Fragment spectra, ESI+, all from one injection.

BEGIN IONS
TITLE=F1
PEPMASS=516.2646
98.983 113
105.033 180 C7H5O+
106.035 39
107.967 30
123.047 61
124.045 33
129.987 36
141.160 57
163.075 47 C10H11O2+
177.090 999 C11H13O2+
178.093 125
179.088 30
226.950 38
235.154 43 C11H23O5+
239.135 54
253.161 36
260.929 32
305.143 54
319.150 30
323.148 36
337.850 30
365.138 32
375.295 60
377.194 158 C21H29O6+
378.199 25
379.208 35
379.299 27
477.301 85
499.236 54
516.264 22
END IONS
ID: Likely formula C28H34O8 ([M+NH4]+, ion C28H38NO8+). Confidence 0.87. Eluted at 586 s.

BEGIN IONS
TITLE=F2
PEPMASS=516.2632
98.984 290
105.034 564 C7H5O+
106.037 89
141.162 130 C10H21+
152.076 59
174.068 71
175.015 59
177.090 999 C11H13O2+
178.094 160
179.092 166
188.026 59
235.142 120
239.140 173 C17H19O+
257.156 59
296.868 62
313.278 59
365.129 126
377.194 336 C21H29O6+
378.204 71 C24H28NO3+
379.296 342
380.297 89
413.073 62
477.303 52
499.232 40 C28H35O8+ (loss of NH3)
513.235 62
END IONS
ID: Best ion formula, uncertain: C28H38NO8+. A better scan would help confirm this. Confidence 0.59. Eluted at 577 s.

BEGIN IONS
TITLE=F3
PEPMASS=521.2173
98.984 206
105.032 69
111.040 45 C4H8NaO2+
141.163 77 C10H21+
142.165 43
167.925 36
177.089 52
179.093 107
225.129 30 C16H17O+
239.141 259
281.931 41
317.915 36
319.012 39
321.107 36
348.787 39
365.139 36 C22H21O5+
365.182 37 C25H26NaO+
369.789 43
369.882 36
379.297 75
380.294 28
387.155 39
393.266 47
399.186 45 C25H28NaO3+
448.933 41
477.305 36
478.304 24
479.379 37
519.446 47
521.214 999 C28H34NaO8+ precursor
END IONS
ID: Likely formula C28H34O8 ([M+Na]+, ion C28H34NaO8+). Another ion of the same compound would help confirm this. Confidence 0.81. Eluted at 584 s.

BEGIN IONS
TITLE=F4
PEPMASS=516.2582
98.984 260
99.112 52
105.032 268 C7H5O+
107.965 131
123.049 113
124.085 66
141.163 110 C10H21+
142.171 55
175.013 52
177.091 999 C11H13O2+
178.094 260
184.889 58
205.084 58 C12H13O3+
214.957 63
223.142 58
226.948 68
235.143 105
239.141 92 C17H19O+
335.017 50
365.138 50
376.245 68 C22H34NO4+
377.196 168
378.199 79
379.297 181
380.305 50
484.345 66
499.211 47
516.254 47 C28H38NO8+ precursor
END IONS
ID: Likely formula C28H34O8 ([M+NH4]+, ion C28H38NO8+). A better scan would help confirm this. Confidence 0.85. Eluted at 584 s.

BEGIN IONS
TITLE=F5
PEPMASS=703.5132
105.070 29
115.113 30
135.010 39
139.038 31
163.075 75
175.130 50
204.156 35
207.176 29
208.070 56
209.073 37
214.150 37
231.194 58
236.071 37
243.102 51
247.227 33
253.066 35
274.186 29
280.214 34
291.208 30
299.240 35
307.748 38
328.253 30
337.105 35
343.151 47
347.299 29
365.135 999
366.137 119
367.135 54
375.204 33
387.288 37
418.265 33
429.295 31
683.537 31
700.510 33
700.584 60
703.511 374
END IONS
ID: Best ion formula, uncertain: C40H72NaO8+. Another ion of the same compound would help confirm this. Eluted at 589 s.

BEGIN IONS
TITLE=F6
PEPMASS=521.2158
98.982 178
99.084 39
105.032 86
141.162 96 C10H21+
142.166 58
177.089 64
178.087 28
179.180 28 C13H23+
180.100 26
190.894 26
195.140 33
223.138 26
239.138 61 C15H20NaO+
257.128 45
257.153 26 C17H21O2+
260.913 31
262.257 31
283.167 29
293.180 32
378.199 33
379.201 26 C26H28NaO+
379.296 57
380.289 29
383.280 32
393.309 28
473.330 36
477.302 26
478.295 28
479.357 26
519.458 22
521.213 999 C28H34NaO8+ precursor
END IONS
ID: Likely formula C28H34O8 ([M+Na]+, ion C28H34NaO8+). Another ion of the same compound would help confirm this. Confidence 0.85. Eluted at 584 s.

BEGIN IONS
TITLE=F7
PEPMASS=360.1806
105.033 344 C7H5O+
106.038 29
163.074 999 C10H11O2+
164.078 184
END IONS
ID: Likely Di(propylene glycol) dibenzoate, CC(COCC(C)OC(=O)c1ccccc1)OC(=O)c1ccccc1 or a close isomer (C20H22O5, [M+NH4]+). Class: Benzene and substituted derivatives. Confidence 0.83. Eluted at 576 s.
Possible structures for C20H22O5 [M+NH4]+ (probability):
  Di(propylene glycol) dibenzoate, CC(COCC(C)OC(=O)c1ccccc1)OC(=O)c1ccccc1 34%
  2-(2-benzoyloxypropoxy)propyl benzoate, CC(COC(=O)c1ccccc1)OCC(C)OC(=O)c1ccccc1 14%
  2-(1-benzoyloxypropan-2-yloxy)propyl benzoate, CC(COC(=O)c1ccccc1)OC(C)COC(=O)c1ccccc1 6%
  3-(3-benzoyloxypropoxy)propyl benzoate, O=C(OCCCOCCCOC(=O)c1ccccc1)c1ccccc1 4%
  something else 42%

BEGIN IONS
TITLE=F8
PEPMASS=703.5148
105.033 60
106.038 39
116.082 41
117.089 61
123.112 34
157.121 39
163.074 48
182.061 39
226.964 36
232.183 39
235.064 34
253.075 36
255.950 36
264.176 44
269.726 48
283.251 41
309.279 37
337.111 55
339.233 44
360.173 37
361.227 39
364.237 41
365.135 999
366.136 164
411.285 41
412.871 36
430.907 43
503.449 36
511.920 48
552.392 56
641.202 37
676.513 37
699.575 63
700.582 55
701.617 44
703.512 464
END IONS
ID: Best ion formula, uncertain: C40H72NaO8+. Another ion of the same compound would help confirm this. Eluted at 590 s.

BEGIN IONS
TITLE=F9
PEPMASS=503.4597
125.030 95
137.036 95 C4H10O3P+
141.114 107
142.162 75
175.016 115
177.081 75
221.125 79
223.145 999
224.147 79
233.078 123
241.158 79
242.143 75
250.895 79
315.171 139
337.109 131
349.296 107
351.037 107
363.303 369 C20H44O3P+
365.136 52
366.139 55
458.431 79
501.377 63
503.456 63 C30H64O3P+ precursor
END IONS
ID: Likely formula C30H63O3P ([M+H]+, ion C30H64O3P+). Confidence 0.74. Eluted at 570 s.
Possible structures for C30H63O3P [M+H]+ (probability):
  tris-decyl phosphite, CCCCCCCCCCOP(OCCCCCCCCCC)OCCCCCCCCCC 46%
  tris(8-methylnonyl) phosphite, CC(C)CCCCCCCOP(OCCCCCCCC(C)C)OCCCCCCCC(C)C 15%
  something else 39%

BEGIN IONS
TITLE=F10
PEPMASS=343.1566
105.032 316 C7H5O+
106.035 24
155.042 23
161.097 23
162.102 23
163.074 999 C10H11O2+
163.113 22
164.077 100
165.085 32
175.952 24
202.062 23
205.086 25
221.104 22
253.193 23
279.226 25
311.219 23
327.076 70
341.265 54
END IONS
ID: [M+H]+ of C20H22O5; a weak lead is Di(propylene glycol) dibenzoate, CC(COCC(C)OC(=O)c1ccccc1)OC(=O)c1ccccc1 or something close to it. A better scan would help confirm this. Confidence 0.63. Eluted at 574 s.
Possible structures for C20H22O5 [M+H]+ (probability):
  Di(propylene glycol) dibenzoate, CC(COCC(C)OC(=O)c1ccccc1)OC(=O)c1ccccc1 38%
  2-(2-benzoyloxypropoxy)propyl benzoate, CC(COC(=O)c1ccccc1)OCC(C)OC(=O)c1ccccc1 9%
  3-(3-benzoyloxypropoxy)propyl benzoate, O=C(OCCCOCCCOC(=O)c1ccccc1)c1ccccc1 8%
  something else 45%

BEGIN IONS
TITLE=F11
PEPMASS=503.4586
109.004 92 C2H6O3P+
125.036 114 C3H10O3P+
133.042 60
141.109 73
141.163 67 C10H21+
153.071 51
175.014 67
178.093 70
205.158 63
209.118 63
223.145 999
224.147 89
225.149 54
310.865 67
315.168 63
337.106 54
363.302 314 C20H44O3P+
364.309 190
365.136 238
365.353 60
417.182 67
418.188 79
456.429 67
501.359 67
503.453 235 C30H64O3P+ precursor
END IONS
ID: Best ion formula, uncertain: C30H64O3P+. A better scan would help confirm this. Confidence 0.72. Eluted at 572 s.
Possible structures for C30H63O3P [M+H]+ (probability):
  tris-decyl phosphite, CCCCCCCCCCOP(OCCCCCCCCCC)OCCCCCCCCCC 29%
  tris(8-methylnonyl) phosphite, CC(C)CCCCCCCOP(OCCCCCCCC(C)C)OCCCCCCCC(C)C 10%
  something else 61%

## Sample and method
Sample origin: Homo sapiens
Instrument: maXis
Sample metadata: material: skin swab
Data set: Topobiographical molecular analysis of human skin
